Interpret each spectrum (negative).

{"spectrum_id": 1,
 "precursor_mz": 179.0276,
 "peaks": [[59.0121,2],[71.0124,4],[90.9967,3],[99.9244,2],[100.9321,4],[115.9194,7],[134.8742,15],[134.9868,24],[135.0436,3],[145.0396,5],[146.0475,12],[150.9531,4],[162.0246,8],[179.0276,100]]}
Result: Losses from the precursor: H2S to 145.0396. No confident formula. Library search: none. Elutes at 4.4 min. Collision energy 21.5.

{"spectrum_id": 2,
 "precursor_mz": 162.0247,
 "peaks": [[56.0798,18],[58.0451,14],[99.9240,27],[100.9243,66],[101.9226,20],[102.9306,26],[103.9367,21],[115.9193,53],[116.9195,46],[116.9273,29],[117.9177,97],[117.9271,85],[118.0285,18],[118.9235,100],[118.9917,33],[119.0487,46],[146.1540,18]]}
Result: Reads as inorganic or metal-containing ion. (p = 0.80) The spectrum may be mixed. Elutes at 4.5 min. Collision energy 21.5.

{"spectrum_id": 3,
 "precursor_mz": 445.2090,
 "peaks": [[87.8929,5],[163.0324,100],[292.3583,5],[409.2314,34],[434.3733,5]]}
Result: Losses from the precursor: HCl to 409.2314. Tentative formulas, best first: C25H34ClN2OS-, score 0.36. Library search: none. Elutes at 4.5 min. Collision energy 21.5.

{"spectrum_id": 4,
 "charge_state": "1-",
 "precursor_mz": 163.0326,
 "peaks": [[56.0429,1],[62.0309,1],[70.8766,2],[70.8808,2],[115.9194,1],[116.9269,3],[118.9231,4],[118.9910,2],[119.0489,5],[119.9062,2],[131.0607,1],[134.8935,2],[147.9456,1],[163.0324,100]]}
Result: Reads as inorganic or metal-containing ion. (p = 0.80). Elutes at 4.5 min. Collision energy 21.5.

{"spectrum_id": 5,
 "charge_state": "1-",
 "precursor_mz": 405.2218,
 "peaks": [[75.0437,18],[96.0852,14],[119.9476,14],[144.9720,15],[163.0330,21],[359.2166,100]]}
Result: Losses from the precursor: CH2O2 to 359.2166. Tentative formulas, best first: C22H33N2O3S-, score 0.27. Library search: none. Elutes at 4.6 min. Collision energy 21.5.

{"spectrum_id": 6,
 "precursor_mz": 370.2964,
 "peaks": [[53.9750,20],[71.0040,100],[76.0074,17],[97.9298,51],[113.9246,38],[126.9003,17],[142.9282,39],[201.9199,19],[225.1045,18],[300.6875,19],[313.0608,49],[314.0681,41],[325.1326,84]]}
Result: Best ion formula, uncertain: C21H40NO4-. This scan alone may not settle the call. The spectrum may be mixed. Elutes at 4.7 min. Collision energy 21.5.

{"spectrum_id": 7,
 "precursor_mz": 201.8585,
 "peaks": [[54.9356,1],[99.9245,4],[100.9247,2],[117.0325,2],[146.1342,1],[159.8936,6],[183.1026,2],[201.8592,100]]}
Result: Reads as inorganic or metal-containing ion. (p = 0.80). Elutes at 4.7 min. Collision energy 21.5.

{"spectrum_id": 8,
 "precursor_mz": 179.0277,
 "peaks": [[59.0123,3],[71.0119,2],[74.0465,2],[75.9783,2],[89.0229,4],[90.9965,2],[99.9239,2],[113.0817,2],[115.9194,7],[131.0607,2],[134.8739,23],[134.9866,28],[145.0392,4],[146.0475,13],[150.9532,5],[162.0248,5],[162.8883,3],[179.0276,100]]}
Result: Losses from the precursor: H2S to 145.0392. No confident formula. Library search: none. Elutes at 4.8 min. Collision energy 21.5.

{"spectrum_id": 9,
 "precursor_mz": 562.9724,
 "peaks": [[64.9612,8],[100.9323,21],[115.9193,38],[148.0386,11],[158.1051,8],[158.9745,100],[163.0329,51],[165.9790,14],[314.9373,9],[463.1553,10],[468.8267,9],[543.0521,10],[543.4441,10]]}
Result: Reads as inorganic or metal-containing ion. (p = 0.80). Elutes at 4.9 min. Collision energy 21.5.

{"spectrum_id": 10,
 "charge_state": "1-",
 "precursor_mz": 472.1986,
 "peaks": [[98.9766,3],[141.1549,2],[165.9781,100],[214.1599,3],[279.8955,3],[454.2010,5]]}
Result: Tentative formulas, best first: C25H30NO8-, score 0.56. The first would be C25H31NO8 as [M-H]-. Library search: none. Elutes at 5.0 min. Collision energy 21.5.

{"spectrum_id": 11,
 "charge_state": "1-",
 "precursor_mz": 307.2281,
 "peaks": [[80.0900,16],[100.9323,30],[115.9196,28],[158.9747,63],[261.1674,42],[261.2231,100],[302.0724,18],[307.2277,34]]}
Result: Best ion formula, uncertain: C19H31O3-. Some main peaks are unassigned, so the spectrum may be mixed. Elutes at 5.0 min. Collision energy 21.5.

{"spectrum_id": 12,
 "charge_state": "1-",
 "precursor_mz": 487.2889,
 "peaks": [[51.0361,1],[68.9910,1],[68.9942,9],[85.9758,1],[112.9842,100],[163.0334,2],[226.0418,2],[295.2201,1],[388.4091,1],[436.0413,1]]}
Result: Best ion formula, uncertain: C23H44NaO9-. Another ion of the same compound would help confirm this. Elutes at 5.2 min. Collision energy 21.5.

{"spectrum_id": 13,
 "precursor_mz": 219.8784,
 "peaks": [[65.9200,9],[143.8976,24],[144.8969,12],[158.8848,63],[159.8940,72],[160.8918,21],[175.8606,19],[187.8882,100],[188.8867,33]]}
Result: Reads as inorganic or metal-containing ion. (p = 0.80) The spectrum may be mixed. Elutes at 5.2 min. Collision energy 21.5.

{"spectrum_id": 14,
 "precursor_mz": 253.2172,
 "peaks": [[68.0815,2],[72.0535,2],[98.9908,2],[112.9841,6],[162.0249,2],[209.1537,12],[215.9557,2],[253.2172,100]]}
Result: A weak lead: FA 16:1, C16H30O2, [M-H]-. Elutes at 5.2 min. Collision energy 21.5.

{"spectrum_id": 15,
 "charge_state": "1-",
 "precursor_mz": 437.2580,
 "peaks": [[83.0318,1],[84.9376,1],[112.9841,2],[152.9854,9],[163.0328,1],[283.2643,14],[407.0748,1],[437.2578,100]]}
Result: Tentative formulas, best first: C23H38N2O4P-, score 0.10. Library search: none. Elutes at 5.3 min. Collision energy 21.5.

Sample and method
Sample origin: Solanum lycopersicum
Instrument: Thermo Q Exactive Plus Orbitrap
Study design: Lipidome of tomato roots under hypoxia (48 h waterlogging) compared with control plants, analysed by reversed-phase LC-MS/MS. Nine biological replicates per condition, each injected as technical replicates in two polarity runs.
Treatment: control (no waterlogging)
Strain: Moneymaker
Extract: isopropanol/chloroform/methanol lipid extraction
Material: roots
Method: C30 reversed phase, negative mode
Title: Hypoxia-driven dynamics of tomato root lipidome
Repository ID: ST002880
